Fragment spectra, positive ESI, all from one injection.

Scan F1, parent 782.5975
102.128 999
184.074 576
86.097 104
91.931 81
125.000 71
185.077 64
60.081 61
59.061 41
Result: Fragments with one fitting formula: 102.128 C6H16N+, 86.097 C5H12N+, 60.081 C3H10N+. No confident formula. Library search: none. Retention 10.4 min.

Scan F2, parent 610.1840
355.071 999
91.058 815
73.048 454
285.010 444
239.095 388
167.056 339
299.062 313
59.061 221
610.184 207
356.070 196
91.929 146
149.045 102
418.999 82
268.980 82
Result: Likely siloxane background ion. Retention 10.5 min.

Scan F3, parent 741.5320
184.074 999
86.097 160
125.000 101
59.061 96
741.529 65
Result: Fragments with one fitting formula: 86.097 C5H12N+, 59.061 C2H7N2+. No confident formula. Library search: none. Retention 10.6 min.

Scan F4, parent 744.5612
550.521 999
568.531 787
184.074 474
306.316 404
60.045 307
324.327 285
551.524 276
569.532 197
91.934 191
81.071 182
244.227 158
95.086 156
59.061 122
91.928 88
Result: Mass differences fit C6H8O6 to 568.531. Fragments with one fitting formula: 95.086 C7H11+, 81.071 C6H9+, 60.045 C2H6NO+, 59.061 C2H7N2+. No confident formula. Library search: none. Retention 10.1 min.

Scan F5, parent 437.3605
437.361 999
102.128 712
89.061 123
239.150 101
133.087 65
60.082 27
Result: Fragments with one fitting formula: 102.128 C6H16N+, 89.061 C4H9O2+. Possible markers: 89.061 (polyethylene glycol unit). No confident formula. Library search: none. Retention 10.6 min.

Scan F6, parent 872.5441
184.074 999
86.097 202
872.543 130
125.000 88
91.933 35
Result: Tentative composition C47H80NNaO10P+. This ion alone may not settle the call. Retention 10.6 min.
Annotated peaks: 86.097 = C5H12N+; 872.543 = precursor

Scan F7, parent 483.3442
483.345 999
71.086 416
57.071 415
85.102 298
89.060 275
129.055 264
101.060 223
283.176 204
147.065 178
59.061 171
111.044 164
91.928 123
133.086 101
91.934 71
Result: [M+Na]+ of C29H48O4; a weak lead is 2-O-(8-methylnonyl) 1-O-undecyl benzene-1,2-dicarboxylate, CCCCCCCCCCCOC(=O)c1ccccc1C(=O)OCCCCCCCC(C)C or something close to it. This ion alone may not settle the call. Retention 10.1 min.
Annotated peaks: 57.071 = C4H9+; 71.086 = C5H11+; 85.102 = C6H13+; 101.060 = C5H9O2+; 111.044 = C6H7O2+; 129.055 = C6H9O3+; 147.065 = C6H11O4+; 483.345 = precursor

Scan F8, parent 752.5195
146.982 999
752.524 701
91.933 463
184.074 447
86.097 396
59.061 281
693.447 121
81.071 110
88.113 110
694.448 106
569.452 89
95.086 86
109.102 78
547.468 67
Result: C40H76NNaO8P+; most likely C40H76NO8P as [M+Na]+. No structure assigned. Likely class: Glycerophospholipids. Retention 10.9 min.
Annotated peaks: 81.071 = C6H9+; 86.097 = C5H12N+; 88.113 = C5H14N+; 95.086 = C7H11+; 109.102 = C8H13+; 146.982 = C2H5NaO4P+; 693.447 = C37H67NaO8P+ (C3H9N lost); 694.448 = C36H66NNaO8P+ (C4H10 lost); 752.524 = precursor

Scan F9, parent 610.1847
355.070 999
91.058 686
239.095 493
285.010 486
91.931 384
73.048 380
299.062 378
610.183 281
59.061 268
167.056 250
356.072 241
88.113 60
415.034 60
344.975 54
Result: Likely siloxane background ion. Retention 10.8 min.

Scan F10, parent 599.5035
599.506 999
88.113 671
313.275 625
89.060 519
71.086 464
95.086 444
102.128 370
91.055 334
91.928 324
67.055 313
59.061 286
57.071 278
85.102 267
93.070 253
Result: Tentative composition C39H67O4+. Retention 10.2 min.
Annotated peaks: 57.071 = C4H9+; 67.055 = C5H7+; 71.086 = C5H11+; 85.102 = C6H13+; 91.055 = C7H7+; 93.070 = C7H9+; 95.086 = C7H11+; 313.275 = C19H37O3+; 599.506 = precursor

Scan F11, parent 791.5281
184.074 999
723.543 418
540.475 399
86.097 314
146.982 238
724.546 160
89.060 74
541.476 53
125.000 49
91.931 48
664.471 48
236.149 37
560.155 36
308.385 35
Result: Fragments with one fitting formula: 89.060 C4H9O2+, 86.097 C5H12N+. No confident formula. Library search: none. Retention 10.6 min.

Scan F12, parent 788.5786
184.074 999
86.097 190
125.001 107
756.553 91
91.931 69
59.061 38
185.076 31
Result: Tentative composition C43H83NO9P+. Retention 10.2 min.
Annotated peaks: 86.097 = C5H12N+; 125.001 = C2H6O4P+; 756.553 = C42H79NO8P+ (CH4O lost)

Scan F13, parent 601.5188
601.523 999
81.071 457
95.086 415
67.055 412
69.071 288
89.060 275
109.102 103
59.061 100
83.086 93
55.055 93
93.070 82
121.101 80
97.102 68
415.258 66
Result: C39H69O4+; most likely C39H70O5 as [M+H-H2O]+. No structure assigned. Likely class: Glycerolipids. Retention 10.7 min.
Annotated peaks: 55.055 = C4H7+; 67.055 = C5H7+; 69.071 = C5H9+; 81.071 = C6H9+; 83.086 = C6H11+; 93.070 = C7H9+; 95.086 = C7H11+; 97.102 = C7H13+; 109.102 = C8H13+; 121.101 = C9H13+; 601.523 = precursor

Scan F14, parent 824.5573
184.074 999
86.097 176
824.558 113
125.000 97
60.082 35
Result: Likely the lipid PC 36:2 (C44H84NO8P, [M+K]+). This ion alone may not settle the call. Retention 10.9 min.
Annotated peaks: 86.097 = C5H12N+; 824.558 = precursor

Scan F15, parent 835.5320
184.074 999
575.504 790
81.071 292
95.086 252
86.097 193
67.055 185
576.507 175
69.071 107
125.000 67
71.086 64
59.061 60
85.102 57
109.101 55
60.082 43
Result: Fragments with one fitting formula: 109.101 C8H13+, 95.086 C7H11+, 86.097 C5H12N+, 85.102 C6H13+, 81.071 C6H9+, 71.086 C5H11+, 69.071 C5H9+, 67.055 C5H7+, 59.061 C2H7N2+. No confident formula. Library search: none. Retention 10.5 min.

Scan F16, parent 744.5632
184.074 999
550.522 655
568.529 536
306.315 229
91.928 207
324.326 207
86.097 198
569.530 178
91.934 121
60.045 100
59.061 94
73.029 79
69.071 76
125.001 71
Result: Fragments with one fitting formula: 86.097 C5H12N+, 73.029 C3H5O2+, 69.071 C5H9+, 60.045 C2H6NO+, 59.061 C2H7N2+. No confident formula. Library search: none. Retention 10.6 min.

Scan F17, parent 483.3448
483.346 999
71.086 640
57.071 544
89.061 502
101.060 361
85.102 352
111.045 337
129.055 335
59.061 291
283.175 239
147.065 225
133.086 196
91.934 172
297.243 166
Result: [M+Na]+ of C29H48O4; a weak lead is 2-O-(8-methylnonyl) 1-O-undecyl benzene-1,2-dicarboxylate, CCCCCCCCCCCOC(=O)c1ccccc1C(=O)OCCCCCCCC(C)C or something close to it. This ion alone may not settle the call. Retention 10.7 min.
Annotated peaks: 57.071 = C4H9+; 71.086 = C5H11+; 85.102 = C6H13+; 101.060 = C5H9O2+; 111.045 = C6H7O2+; 129.055 = C6H9O3+; 147.065 = C6H11O4+; 483.346 = precursor

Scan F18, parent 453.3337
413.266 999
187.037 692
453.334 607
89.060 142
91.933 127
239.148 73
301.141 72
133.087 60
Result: Tentative composition C28H46NaO3+. This ion alone may not settle the call. Retention 10.1 min.

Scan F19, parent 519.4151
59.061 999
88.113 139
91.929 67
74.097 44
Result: Formula candidates: C31H55N2O4+ 0.64. Top candidate: [M+H]+ of C31H54N2O4. Under C31H55N2O4+: assigned ions: 88.113 C5H14N+, 74.097 C4H12N+, 59.061 C2H7N2+. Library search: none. Retention 10.7 min.

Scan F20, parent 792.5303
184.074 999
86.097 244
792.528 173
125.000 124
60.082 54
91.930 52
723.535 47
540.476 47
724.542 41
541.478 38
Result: Fragments with one fitting formula: 86.097 C5H12N+, 60.082 C3H10N+. No confident formula. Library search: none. Retention 10.4 min.

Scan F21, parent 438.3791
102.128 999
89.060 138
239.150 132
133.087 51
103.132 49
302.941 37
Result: Tentative composition C23H52NO6+. Likely class: Organooxygen compounds. Retention 10.4 min.
Annotated peaks: 239.150 = C10H23O6+ (C13H29N lost)

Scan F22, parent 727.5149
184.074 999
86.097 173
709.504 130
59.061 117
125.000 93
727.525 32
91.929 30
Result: Fragments with one fitting formula: 86.097 C5H12N+, 59.061 C2H7N2+. Formula candidates: C36H77N2O8P2+ 0.08. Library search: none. Retention 10.5 min.

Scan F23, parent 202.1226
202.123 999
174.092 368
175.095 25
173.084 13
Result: Tentatively 6-ethoxy-2,4-dimethylquinoline, CCOc1ccc2nc(C)cc(C)c2c1 (C13H15NO, [M+H]+). Likely class: Quinolines and derivatives. Retention 10.5 min.
Possible structures for C13H15NO [M+H]+ (probability): 0.67 6-ethoxy-2,4-dimethylquinoline, CCOc1ccc2nc(C)cc(C)c2c1; 0.33 none of these
Annotated peaks: 174.092 = C11H12NO+ (C2H4 lost); 202.123 = precursor

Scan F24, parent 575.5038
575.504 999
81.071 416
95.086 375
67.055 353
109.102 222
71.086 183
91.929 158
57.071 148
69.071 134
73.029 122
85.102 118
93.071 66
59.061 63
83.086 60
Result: Tentative composition C37H67O4+. The call may need more than this one scan. Retention 10.4 min.
Annotated peaks: 57.071 = C4H9+; 67.055 = C5H7+; 69.071 = C5H9+; 71.086 = C5H11+; 73.029 = C3H5O2+; 81.071 = C6H9+; 83.086 = C6H11+; 85.102 = C6H13+; 93.071 = C7H9+; 95.086 = C7H11+; 109.102 = C8H13+; 575.504 = precursor

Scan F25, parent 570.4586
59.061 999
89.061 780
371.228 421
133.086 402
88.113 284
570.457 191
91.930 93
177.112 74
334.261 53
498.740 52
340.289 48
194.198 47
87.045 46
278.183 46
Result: Tentative composition C29H64NO9+. The call may need more than this one scan. Retention 10.3 min.
Annotated peaks: 87.045 = C4H7O2+; 89.061 = C4H9O2+; 133.086 = C6H13O3+; 177.112 = C8H17O4+; 371.228 = C16H35O9+ (C13H29N lost); 570.457 = precursor

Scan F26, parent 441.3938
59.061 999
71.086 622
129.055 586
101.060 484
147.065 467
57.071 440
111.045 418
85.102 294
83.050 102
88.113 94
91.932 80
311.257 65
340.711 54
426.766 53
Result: C27H53O4+; most likely C27H52O4 as [M+H]+. No structure assigned. Likely class: Fatty Acyls. Retention 10.2 min.
Possible structures for C27H52O4 [M+H]+ (probability): 0.14 CCCCCCCCCCCCCOC(=O)CCCCC(=O)OCCCCCCCC (in silico); 0.86 none of these
Annotated peaks: 57.071 = C4H9+; 71.086 = C5H11+; 83.050 = C5H7O+; 85.102 = C6H13+; 101.060 = C5H9O2+; 111.045 = C6H7O2+; 129.055 = C6H9O3+; 147.065 = C6H11O4+

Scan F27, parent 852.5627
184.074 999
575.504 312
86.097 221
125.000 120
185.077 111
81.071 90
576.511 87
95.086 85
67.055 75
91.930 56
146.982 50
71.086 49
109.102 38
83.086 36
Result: Ion formula C43H83NO13P+; adduct and structure open. Likely class: Glycerophospholipids. A better scan would help confirm this. Retention 10.5 min.
Annotated peaks: 67.055 = C5H7+; 71.086 = C5H11+; 81.071 = C6H9+; 95.086 = C7H11+; 125.000 = C2H6O4P+; 575.504 = C37H67O4+; 576.511 = C33H71NO4P+

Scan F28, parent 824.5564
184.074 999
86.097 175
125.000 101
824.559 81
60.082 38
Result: Likely the lipid PC 36:2 (C44H84NO8P, [M+K]+). This ion alone may not settle the call. Retention 10.4 min.
Annotated peaks: 86.097 = C5H12N+; 824.559 = precursor

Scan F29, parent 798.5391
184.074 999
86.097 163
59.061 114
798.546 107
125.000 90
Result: Fragments with one fitting formula: 86.097 C5H12N+, 59.061 C2H7N2+. No confident formula. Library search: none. Retention 10.8 min.

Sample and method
Sample origin: Homo sapiens
MS platform: Q-Exactive
Preparation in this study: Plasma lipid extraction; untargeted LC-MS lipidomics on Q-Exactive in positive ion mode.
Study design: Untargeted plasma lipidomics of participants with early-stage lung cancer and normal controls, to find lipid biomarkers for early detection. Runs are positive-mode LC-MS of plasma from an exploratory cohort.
Method: positive mode LC-MS, Q-Exactive
Clinical group: normal control
Material: plasma
Title: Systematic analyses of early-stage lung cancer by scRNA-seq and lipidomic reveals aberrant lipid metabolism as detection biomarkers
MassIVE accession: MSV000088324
